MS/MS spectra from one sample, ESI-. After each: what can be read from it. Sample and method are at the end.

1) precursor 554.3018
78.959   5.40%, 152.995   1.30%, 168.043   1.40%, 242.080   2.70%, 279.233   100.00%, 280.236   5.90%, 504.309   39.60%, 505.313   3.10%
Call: Likely the lipid LPC 18:2 (C26H50NO7P, [M+Cl]-). Estimated probability 0.71. Energy setting: 27.5.
Fragment ions: 279.233 C18H31O2-

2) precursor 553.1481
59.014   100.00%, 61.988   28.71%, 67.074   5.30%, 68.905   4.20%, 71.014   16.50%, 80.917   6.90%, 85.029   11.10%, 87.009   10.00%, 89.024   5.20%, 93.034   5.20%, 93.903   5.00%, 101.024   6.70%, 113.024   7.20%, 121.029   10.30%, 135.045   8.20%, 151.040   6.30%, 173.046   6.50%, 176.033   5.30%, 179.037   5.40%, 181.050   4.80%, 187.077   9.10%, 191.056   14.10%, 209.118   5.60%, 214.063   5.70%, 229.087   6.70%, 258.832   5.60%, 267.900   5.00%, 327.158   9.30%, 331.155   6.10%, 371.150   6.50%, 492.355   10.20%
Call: Ion formula probably C26H30ClO11-. Estimated probability 0.82. Energy setting: 27.5.
Fragment ions: 59.014 C2H3O2-; 71.014 C3H3O2-; 85.029 C4H5O2-; 87.009 C3H3O3-; 89.024 C3H5O3-; 93.034 C6H5O-; 101.024 C4H5O3-; 113.024 C5H5O3-; 121.029 C7H5O2-; 135.045 C8H7O2-; 151.040 C8H7O3-; 173.046 C7H9O5-; 181.050 C9H9O4-; 187.077 C12H11O2-; 209.118 C12H17O3-; 331.155 C19H23O5-

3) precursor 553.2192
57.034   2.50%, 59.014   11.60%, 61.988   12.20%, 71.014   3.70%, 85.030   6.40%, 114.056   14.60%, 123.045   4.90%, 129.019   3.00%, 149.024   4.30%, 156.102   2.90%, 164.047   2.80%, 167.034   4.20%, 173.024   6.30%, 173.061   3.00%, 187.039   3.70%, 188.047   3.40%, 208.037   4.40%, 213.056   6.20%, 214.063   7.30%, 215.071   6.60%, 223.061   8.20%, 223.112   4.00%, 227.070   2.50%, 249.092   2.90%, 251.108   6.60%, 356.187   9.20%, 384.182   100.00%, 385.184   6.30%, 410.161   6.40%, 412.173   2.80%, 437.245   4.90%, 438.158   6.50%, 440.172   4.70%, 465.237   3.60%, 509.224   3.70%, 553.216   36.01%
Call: Fragments with one fitting formula: 114.056 C5H8NO2-, 85.030 C4H5O2-, 59.014 C2H3O2-. Formula: undetermined. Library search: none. Energy setting: 27.5.

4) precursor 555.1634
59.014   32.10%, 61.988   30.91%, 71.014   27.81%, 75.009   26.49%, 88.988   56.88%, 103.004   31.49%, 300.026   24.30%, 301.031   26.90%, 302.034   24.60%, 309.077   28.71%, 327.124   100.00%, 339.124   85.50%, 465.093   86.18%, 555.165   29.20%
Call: Fragments with one fitting formula: 103.004 C3H3O4-, 75.009 C2H3O3-, 71.014 C3H3O2-, 59.014 C2H3O2-. Formula: undetermined. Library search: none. Energy setting: 27.5.

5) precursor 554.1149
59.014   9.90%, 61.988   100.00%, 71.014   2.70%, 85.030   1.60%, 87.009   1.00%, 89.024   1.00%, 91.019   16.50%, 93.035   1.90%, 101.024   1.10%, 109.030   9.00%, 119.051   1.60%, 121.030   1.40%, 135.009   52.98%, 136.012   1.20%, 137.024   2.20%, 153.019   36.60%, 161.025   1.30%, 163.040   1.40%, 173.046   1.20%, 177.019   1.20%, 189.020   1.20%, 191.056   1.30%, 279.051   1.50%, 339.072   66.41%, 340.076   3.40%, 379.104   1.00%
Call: Fragments with one fitting formula: 109.030 C6H5O2-, 59.014 C2H3O2-. Formula: undetermined. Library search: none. Energy setting: 27.5.

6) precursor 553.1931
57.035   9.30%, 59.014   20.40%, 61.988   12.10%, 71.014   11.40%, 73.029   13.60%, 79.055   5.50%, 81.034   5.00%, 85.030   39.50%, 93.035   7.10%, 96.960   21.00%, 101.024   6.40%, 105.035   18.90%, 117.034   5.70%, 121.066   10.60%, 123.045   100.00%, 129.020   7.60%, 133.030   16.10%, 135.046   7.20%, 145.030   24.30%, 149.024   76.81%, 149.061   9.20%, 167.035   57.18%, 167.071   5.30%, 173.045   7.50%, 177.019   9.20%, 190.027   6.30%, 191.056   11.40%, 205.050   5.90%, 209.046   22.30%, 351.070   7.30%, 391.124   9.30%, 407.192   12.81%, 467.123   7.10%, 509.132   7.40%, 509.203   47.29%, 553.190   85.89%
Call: Fragments with one fitting formula: 149.024 C8H5O3-, 129.020 C5H5O4-, 123.045 C7H7O2-, 121.066 C8H9O-, 101.024 C4H5O3-, 93.035 C6H5O-, 85.030 C4H5O2-, 79.055 C6H7-, 73.029 C3H5O2-, 71.014 C3H3O2-, 59.014 C2H3O2-, 57.035 C3H5O-. Formula: undetermined. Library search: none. Energy setting: 27.5.

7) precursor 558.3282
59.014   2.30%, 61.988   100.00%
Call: Ion formula probably C28H48NO10-. Estimated probability 0.54. Energy setting: 27.5.

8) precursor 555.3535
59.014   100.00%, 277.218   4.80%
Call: Ion formula probably C30H51O9-. Estimated probability 0.51. Energy setting: 27.5.
Fragment ions: 59.014 C2H3O2-; 277.218 C18H29O2-

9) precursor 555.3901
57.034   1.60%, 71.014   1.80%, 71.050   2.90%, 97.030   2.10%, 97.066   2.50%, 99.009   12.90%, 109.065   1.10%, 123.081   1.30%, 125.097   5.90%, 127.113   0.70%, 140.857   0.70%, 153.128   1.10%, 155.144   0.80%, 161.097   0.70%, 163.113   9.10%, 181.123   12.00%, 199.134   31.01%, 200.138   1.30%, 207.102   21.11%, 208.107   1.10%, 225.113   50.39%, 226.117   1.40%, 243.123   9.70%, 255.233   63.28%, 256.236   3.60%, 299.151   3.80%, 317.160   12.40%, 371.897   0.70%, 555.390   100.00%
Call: Ion formula probably C31H55O8-. Energy setting: 27.5.
Fragment ions: 71.050 C4H7O-; 99.009 C4H3O3-; 125.097 C8H13O-; 163.113 C11H15O-; 181.123 C11H17O2-; 199.134 C11H19O3-; 207.102 C12H15O3-; 225.113 C12H17O4-; 255.233 C16H31O2-; 299.151 C15H23O6-; 555.390 C31H55O8- (precursor)

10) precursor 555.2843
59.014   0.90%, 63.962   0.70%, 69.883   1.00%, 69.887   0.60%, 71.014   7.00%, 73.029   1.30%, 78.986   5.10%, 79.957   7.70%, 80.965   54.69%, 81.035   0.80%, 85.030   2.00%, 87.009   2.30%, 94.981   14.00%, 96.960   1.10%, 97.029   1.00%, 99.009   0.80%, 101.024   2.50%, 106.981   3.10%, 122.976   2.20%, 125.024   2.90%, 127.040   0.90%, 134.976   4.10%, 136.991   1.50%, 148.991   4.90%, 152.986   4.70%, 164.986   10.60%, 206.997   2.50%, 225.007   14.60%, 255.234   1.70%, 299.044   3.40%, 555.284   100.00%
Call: A weak lead: SQMG 16:0, C25H48O11S, [M-H]-. Estimated probability 0.62. Energy setting: 27.5.
Fragment ions: 71.014 C3H3O2-; 78.986 CH3O2S-; 80.965 HO3S-; 87.009 C3H3O3-; 94.981 CH3O3S-; 101.024 C4H5O3-; 106.981 C2H3O3S-; 122.976 C2H3O4S-; 125.024 C6H5O3-; 134.976 C3H3O4S-; 148.991 C4H5O4S-; 152.986 C3H5O5S-; 164.986 C4H5O5S-; 206.997 C6H7O6S-; 225.007 C6H9O7S-; 299.044 C9H15O9S-; 555.284 C25H47O11S- (precursor)

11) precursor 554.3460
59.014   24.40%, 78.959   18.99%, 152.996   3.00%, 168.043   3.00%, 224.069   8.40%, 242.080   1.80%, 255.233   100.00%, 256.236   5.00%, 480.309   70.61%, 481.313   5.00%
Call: Likely the lipid LPC 16:0 (C24H50NO7P, [M+CH3COO]-). Estimated probability 0.76. Energy setting: 27.5.
Fragment ions: 59.014 C2H3O2-; 78.959 O3P-; 224.069 C7H15NO5P-; 255.233 C16H31O2-; 480.309 C23H47NO7P- (loss of C3H6O2)

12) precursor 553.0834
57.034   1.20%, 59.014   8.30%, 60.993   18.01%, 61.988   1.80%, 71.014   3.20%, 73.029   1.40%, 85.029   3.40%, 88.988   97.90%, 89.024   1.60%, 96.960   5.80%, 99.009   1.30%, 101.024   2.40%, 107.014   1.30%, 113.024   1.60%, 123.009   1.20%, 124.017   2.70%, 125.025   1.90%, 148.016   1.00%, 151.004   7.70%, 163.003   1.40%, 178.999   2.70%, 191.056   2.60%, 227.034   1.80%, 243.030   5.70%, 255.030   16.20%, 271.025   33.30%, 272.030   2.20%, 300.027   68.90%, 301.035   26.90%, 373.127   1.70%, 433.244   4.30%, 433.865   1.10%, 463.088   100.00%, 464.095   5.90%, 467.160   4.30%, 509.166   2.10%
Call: C23H21O16-; most likely C23H22O16 as [M-H]-. No structure assigned. Estimated probability 0.73. Energy setting: 27.5.
Fragment ions: 59.014 C2H3O2-; 60.993 CHO3-; 88.988 C2HO4-; 243.030 C13H7O5-; 300.027 C15H8O7-•; 463.088 C21H19O12- (loss of C2H2O4)

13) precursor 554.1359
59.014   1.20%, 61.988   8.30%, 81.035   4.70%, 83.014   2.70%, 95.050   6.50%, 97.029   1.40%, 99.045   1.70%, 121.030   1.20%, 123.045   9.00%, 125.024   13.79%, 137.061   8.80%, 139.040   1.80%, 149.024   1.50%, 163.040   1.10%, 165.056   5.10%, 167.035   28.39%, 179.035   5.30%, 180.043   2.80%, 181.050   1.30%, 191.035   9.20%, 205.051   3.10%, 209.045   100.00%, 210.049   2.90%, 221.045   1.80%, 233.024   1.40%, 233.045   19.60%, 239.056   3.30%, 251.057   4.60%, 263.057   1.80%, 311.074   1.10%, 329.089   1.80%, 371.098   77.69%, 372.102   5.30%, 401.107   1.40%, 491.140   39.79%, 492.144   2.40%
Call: Formula candidates: C20H28NO17- 0.89. Assuming C20H28NO17-: peaks explained: 371.098 C16H19O10-, 251.057 C12H11O6-, 233.045 C12H9O5-, 209.045 C10H9O5-, 191.035 C10H7O4-, 179.035 C9H7O4-, 167.035 C8H7O4-, 165.056 C9H9O3-, 137.061 C8H9O2-, 125.024 C6H5O3-, 123.045 C7H7O2-, 95.050 C6H7O-, 81.035 C5H5O-. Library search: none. Energy setting: 27.5.

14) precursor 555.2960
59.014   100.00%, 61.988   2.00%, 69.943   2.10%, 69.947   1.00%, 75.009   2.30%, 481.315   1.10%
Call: Ion formula probably C32H43O8-. Estimated probability 0.74. Energy setting: 27.5.
Fragment ions: 59.014 C2H3O2-

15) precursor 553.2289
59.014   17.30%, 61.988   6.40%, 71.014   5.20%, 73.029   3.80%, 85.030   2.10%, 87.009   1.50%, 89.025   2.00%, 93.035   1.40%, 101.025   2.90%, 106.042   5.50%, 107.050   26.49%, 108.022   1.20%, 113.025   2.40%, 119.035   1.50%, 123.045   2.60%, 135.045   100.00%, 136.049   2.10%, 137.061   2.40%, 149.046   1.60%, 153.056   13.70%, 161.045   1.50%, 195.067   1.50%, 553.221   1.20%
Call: Ion formula probably C27H37O12-. Estimated probability 0.82. Energy setting: 27.5.
Fragment ions: 59.014 C2H3O2-; 71.014 C3H3O2-; 107.050 C7H7O-; 135.045 C8H7O2-; 153.056 C8H9O3-

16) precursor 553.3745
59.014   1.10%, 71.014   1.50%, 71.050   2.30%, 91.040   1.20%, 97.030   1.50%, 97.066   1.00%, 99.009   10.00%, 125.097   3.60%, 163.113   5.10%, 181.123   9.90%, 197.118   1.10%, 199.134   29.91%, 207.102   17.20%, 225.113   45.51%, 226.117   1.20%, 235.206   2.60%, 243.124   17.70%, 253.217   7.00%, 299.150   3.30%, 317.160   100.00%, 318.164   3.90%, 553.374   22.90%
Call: Ion formula probably C31H53O8-. Energy setting: 27.5.
Fragment ions: 99.009 C4H3O3-; 163.113 C11H15O-; 181.123 C11H17O2-; 199.134 C11H19O3-; 207.102 C12H15O3-; 225.113 C12H17O4-; 243.124 C12H19O5-; 317.160 C15H25O7-; 553.374 C31H53O8- (precursor)

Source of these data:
Species named by the depositors: Zanthoxylum armatum
MS platform: Q Exactive
Title: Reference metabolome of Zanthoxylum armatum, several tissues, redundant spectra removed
